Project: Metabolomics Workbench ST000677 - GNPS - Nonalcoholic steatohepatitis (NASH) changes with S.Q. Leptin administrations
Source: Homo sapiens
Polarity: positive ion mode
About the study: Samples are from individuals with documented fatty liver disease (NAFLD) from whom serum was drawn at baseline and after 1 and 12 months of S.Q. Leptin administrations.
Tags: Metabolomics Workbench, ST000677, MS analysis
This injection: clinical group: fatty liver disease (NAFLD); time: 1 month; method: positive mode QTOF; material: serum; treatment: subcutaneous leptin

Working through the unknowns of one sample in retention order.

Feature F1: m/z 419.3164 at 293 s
419.3168:100[C26H43O4+ (precursor)] 149.0231:58[C8H5O3+] 275.1652:20[C17H23O3+] 127.1479:14[C9H19+] 71.0865:13 85.1019:10[C6H13+] 293.1751:9[C17H25O4+] 57.0720:5 167.0343:3[C8H7O4+]
Assignment: Likely Diisononyl phthalate, CC(C)CCCCCCOC(=O)c1ccccc1C(=O)OCCCCCCC(C)C or a close isomer (C26H42O4, [M+H]+). Likely class: Benzene and substituted derivatives.
Candidates for C26H42O4 [M+H]+, with the chance of each: Diisononyl phthalate, CC(C)CCCCCCOC(=O)c1ccccc1C(=O)OCCCCCCC(C)C, p=0.76; Bis(3,5,5-trimethylhexyl) phthalate, CC(CCOC(=O)c1ccccc1C(=O)OCCC(C)CC(C)(C)C)CC(C)(C)C, p=0.08; something else, p=0.16

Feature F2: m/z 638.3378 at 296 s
621.3117:100[C33H51O7P2+] 565.2497:21[C29H43O7P2+] 638.3392:15[C33H54NO7P2+ (precursor)] 509.1870:12[C25H35O7P2+] 453.1247:3 535.2377:2 591.2971:2
Assignment: Tentative composition C33H54NO7P2+.
Candidates for C33H50O7P2 [M+NH4]+, with the chance of each: CC(C)(C)c1ccc(OP2OCC3(CO2)COP(=O)(Oc2ccc(C(C)(C)C)cc2C(C)(C)C)OC3)c(C(C)(C)C)c1, p=0.39; something else, p=0.61

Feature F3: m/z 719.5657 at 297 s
719.5706:100[C39H80N2O7P+ (precursor)] 184.0721:30[C5H15NO4P+] 465.3454:19[C23H50N2O5P+] 441.2983:12[C21H46O7P+] 701.5648:5 617.1800:4 301.1415:4 447.3324:1
Assignment: C39H80N2O7P+; most likely C39H79N2O7P as [M+H]+. No structure assigned. A better scan would help confirm this.

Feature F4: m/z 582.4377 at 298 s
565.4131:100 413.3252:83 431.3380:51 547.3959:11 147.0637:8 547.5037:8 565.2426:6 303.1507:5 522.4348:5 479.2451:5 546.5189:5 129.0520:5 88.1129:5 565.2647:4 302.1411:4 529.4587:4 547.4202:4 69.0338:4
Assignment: No formula scored well. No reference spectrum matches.

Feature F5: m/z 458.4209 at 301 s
458.4215:100[C27H56NO4+ (precursor)] 325.3098:12[C21H41O2+] 174.1473:10 156.1373:2[C9H18NO+] 440.4195:1 98.0981:1 440.4016:1
Assignment: Tentative composition C27H56NO4+. This spectrum alone may not be enough to confirm it.

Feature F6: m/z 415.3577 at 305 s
415.3564:100[C28H47O2+ (precursor)] 151.0745:41[C9H11O2+] 341.3086:25 191.1062:15[C12H15O2+] 177.0940:8 85.0666:8 205.1227:6[C13H17O2+] 359.3210:5 135.0807:4[C9H11O+] 119.0831:4 219.1376:4[C14H19O2+] 397.3479:4[C28H45O+] 366.3513:4 302.1332:3 257.2458:3[C16H33O2+] 239.2342:3 355.1356:3 348.3373:3
Assignment: Tentative composition C28H47O2+. A better scan would help confirm this.
Candidates for C28H46O2 [M+H]+, with the chance of each: CC(C)=CCCC(C)CCCC(C)CCCC1(C)CCc2c(C)c(O)cc(C)c2O1, p=0.12; CC(C)=CCCC(C)CCCC(C)CCCC1(C)CCc2cc(O)c(C)c(C)c2O1, p=0.12; CC(=CCCC(C)CCCC1(C)CCc2c(C)c(O)cc(C)c2O1)CCCC(C)C, p=0.10; CC(=CCCC1(C)CCc2cc(O)c(C)c(C)c2O1)CCCC(C)CCCC(C)C, p=0.10; CC(=CCCC(C)CCCC1(C)CCc2cc(O)c(C)c(C)c2O1)CCCC(C)C, p=0.09; something else, p=0.47

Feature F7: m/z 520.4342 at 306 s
520.4335:100[C32H58NO4+ (precursor)] 88.1126:68[C5H14N+] 503.3122:15 502.3643:13 386.3005:11 447.2726:10 184.0712:5 502.3341:5 239.2363:3[C16H31O+] 385.2799:3 133.0877:3 102.1304:3 174.1241:3 129.1075:2 503.4251:2 443.2960:2 185.1518:2 129.0538:2
Assignment: Tentative composition C32H58NO4+. A better scan would help confirm this.

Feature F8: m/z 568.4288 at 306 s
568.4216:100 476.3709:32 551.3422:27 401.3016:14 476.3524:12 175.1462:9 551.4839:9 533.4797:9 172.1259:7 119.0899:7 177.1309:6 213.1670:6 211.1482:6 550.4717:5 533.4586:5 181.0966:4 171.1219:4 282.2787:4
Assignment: No formula scored well. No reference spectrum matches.

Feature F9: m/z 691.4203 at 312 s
413.2665:100 691.4191:38[C40H60NaO8+ (precursor)] 301.1403:32[C16H22NaO4+]
Assignment: Tentative composition C40H60NaO8+.

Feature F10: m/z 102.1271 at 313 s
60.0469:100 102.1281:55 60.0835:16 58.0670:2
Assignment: Tentative composition C6H16N+.

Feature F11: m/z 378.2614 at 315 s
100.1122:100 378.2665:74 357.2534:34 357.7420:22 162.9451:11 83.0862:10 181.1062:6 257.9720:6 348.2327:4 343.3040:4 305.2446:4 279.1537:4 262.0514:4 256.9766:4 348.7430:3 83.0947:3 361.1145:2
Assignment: Small ions: 100.1122 C6H14N+, 83.0862 C6H11+. No formula scored well. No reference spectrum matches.

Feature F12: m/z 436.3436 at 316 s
436.3426:100[C26H46NO4+ (precursor)] 391.2849:51[C24H39O4+] 149.0221:42 167.0332:10[C8H7O4+] 419.3195:7 279.1573:7[C16H23O4+] 377.1295:7 261.1496:3 113.1306:2 406.2284:2 57.0741:2 71.0915:2 377.1629:2 279.1718:1 71.0851:1
Assignment: Tentatively Diisononyl phthalate, CC(C)CCCCCCOC(=O)c1ccccc1C(=O)OCCCCCCC(C)C or a related isomer (C26H42O4, [M+NH4]+). Likely class: Benzene and substituted derivatives. A better scan would help confirm this.
Candidates for C26H42O4 [M+NH4]+, with the chance of each: Diisononyl phthalate, CC(C)CCCCCCOC(=O)c1ccccc1C(=O)OCCCCCCC(C)C, p=0.67; Bis(3,5,5-trimethylhexyl) phthalate, CC(CCOC(=O)c1ccccc1C(=O)OCCC(C)CC(C)(C)C)CC(C)(C)C, p=0.05; Dinonyl phthalate, CCCCCCCCCOC(=O)c1ccccc1C(=O)OCCCCCCCCC, p=0.03; something else, p=0.25

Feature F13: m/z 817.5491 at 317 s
817.5499:100[C48H73N4O7+ (precursor)] 564.3445:77[C33H46N3O5+] 219.1741:71[C15H23O+] 782.5122:39[C48H68N3O6+] 688.3967:33[C40H54N3O7+] 632.3339:26[C36H46N3O7+] 744.4602:21[C44H62N3O7+] 346.1768:18[C18H24N3O4+] 217.1584:16[C15H21O+] 260.1650:6[C16H22NO2+] 163.1110:2 508.2816:2 576.2738:2
Assignment: C48H73N4O7+; most likely C48H69N3O7 as [M+NH4]+. No structure assigned. Likely class: Benzene and substituted derivatives.
Candidates for C48H69N3O7 [M+NH4]+, with the chance of each: CC(C)(C)c1cc(Cn2c(=O)n(Cc3cc(C(C)(C)C)c(O)c(C(C)(C)C)c3)c(=O)n(C(O)c3cc(C(C)(C)C)c(O)c(C(C)(C)C)c3)c2=O)cc(C(C)(C)C)c1O (in silico), p=0.12; CC(C)(C)c1cc(Cn2c(=O)n(Cc3cc(C(C)(C)C)c(O)c(C(C)(C)C)c3)c(=O)n(Cc3cc(C(C)(C)C)c(O)c(C(C)(C)CO)c3)c2=O)cc(C(C)(C)C)c1O (in silico), p=0.04; something else, p=0.84

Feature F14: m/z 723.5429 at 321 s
723.5415:100[C39H77N2NaO6P+ (precursor)] 664.4687:36[C36H68NNaO6P+] 540.4755:21 721.2336:2 146.9808:1 500.4838:1
Assignment: A weak lead: SM 34:2;O2, C39H77N2O6P, [M+Na]+.

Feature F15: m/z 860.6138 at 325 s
860.6135:100[C46H86NO13+ (precursor)] 842.5967:78[C46H84NO12+] 518.4943:58[C34H64NO2+] 262.2508:12 536.5076:12 500.4890:6 802.5333:4[C42H76NO13+] 680.5296:3[C36H74NO10+] 413.2693:2 414.2837:2 264.2691:2 488.4802:2 280.2628:2
Assignment: A weak lead: Hex2Cer 34:2;O2, C46H85NO13, [M+H]+.

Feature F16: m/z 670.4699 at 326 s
653.4434:100[C40H61O7+] 670.4705:47[C40H64NO7+ (precursor)] 119.0855:21[C9H11+] 519.3651:6[C31H51O6+] 533.3715:6 385.2960:3 413.3258:2
Assignment: C40H64NO7+; most likely C40H60O7 as [M+NH4]+. No structure assigned.
Candidates for C40H60O7 [M+NH4]+, with the chance of each: CCCCCCCCCCCCCCCCCC(=O)OCC(O)C1OC(c2ccc(C)cc2)OC2COC(c3ccc(C)cc3)OC21, p=0.30; CCCCCCCCCCCCCCCCCC(=O)OCC(O)C1OC(c2ccc(C)c(C)c2)OC2COC(c3ccccc3)OC21 (in silico), p=0.03; CCCCCCCCCCCCCCCC(=O)OCC(O)C1OC(c2ccc(CC)cc2)OC2COC(c3ccc(CC)cc3)OC21 (in silico), p=0.03; something else, p=0.64

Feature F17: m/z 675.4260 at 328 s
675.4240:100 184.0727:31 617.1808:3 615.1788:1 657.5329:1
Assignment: Ranked ion formulas (unconfirmed): C42H59O7+ (score 0.08, explains 57%). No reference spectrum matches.

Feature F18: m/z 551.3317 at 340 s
551.3290:100[C34H48O4P+ (precursor)] 439.2042:80[C26H32O4P+] 495.2653:50[C30H40O4P+] 383.1399:27[C22H24O4P+] 327.0773:16[C18H16O4P+]
Assignment: [M+H]+ of C34H47O4P; best candidate, uncertain: bis(2,4-ditert-butylphenyl) phenyl phosphate, CC(C)(C)c1ccc(OP(=O)(Oc2ccccc2)Oc2ccc(C(C)(C)C)cc2C(C)(C)C)c(C(C)(C)C)c1.
Candidates for C34H47O4P [M+H]+, with the chance of each: bis(2,4-ditert-butylphenyl) phenyl phosphate, CC(C)(C)c1ccc(OP(=O)(Oc2ccccc2)Oc2ccc(C(C)(C)C)cc2C(C)(C)C)c(C(C)(C)C)c1, p=0.55; something else, p=0.45

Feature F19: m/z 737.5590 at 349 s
737.5577:100[C40H79N2NaO6P+ (precursor)] 678.4838:19[C37H70NNaO6P+] 554.4915:11
Assignment: C40H79N2NaO6P+; most likely C40H79N2O6P as [M+Na]+. No structure assigned.

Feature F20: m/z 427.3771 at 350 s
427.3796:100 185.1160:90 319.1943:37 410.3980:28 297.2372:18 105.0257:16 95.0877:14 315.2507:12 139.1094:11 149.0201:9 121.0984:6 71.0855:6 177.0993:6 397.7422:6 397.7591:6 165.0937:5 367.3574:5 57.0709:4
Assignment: Composition C26H51O4+; not identified further. A better scan would help confirm this.

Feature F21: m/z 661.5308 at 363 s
520.5085:100[C34H66NO2+] 661.5259:95[C36H74N2O6P+ (precursor)] 502.4973:36[C34H64NO+] 643.5231:16 264.2695:9[C18H34N+] 600.4792:5 280.2621:4[C18H34NO+] 644.5353:2
Assignment: Probably PE-Cer 34:1;O2, C36H73N2O6P, as [M+H]+.

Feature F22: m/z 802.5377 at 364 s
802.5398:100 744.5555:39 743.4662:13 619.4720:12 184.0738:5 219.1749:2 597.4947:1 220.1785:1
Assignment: Tentative composition C46H77NO8P+.

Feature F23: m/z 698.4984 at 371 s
681.4717:100[C42H65O7+] 698.4993:52[C42H68NO7+ (precursor)] 119.0855:17[C9H11+] 547.4011:4[C33H55O6+] 413.3237:3 561.3741:2
Assignment: Tentative composition C42H68NO7+.
Candidates for C42H64O7 [M+NH4]+, with the chance of each: CCCCCCCCCCCCCCCCCC(=O)OCC(O)C1OC(c2ccc(C)c(C)c2)OC2COC(c3ccc(C)c(C)c3)OC21, p=0.14; something else, p=0.86

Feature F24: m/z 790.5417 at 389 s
649.5198:100[C43H69O4+] 184.0724:72[C5H15NO4P+] 550.3289:4 784.5894:3 605.5532:3
Assignment: Tentative composition C45H77NO8P+. Likely class: Glycerophospholipids.

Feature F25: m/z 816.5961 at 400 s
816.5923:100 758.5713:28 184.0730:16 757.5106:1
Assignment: Tentative composition C48H83NO7P+. A better scan would help confirm this.
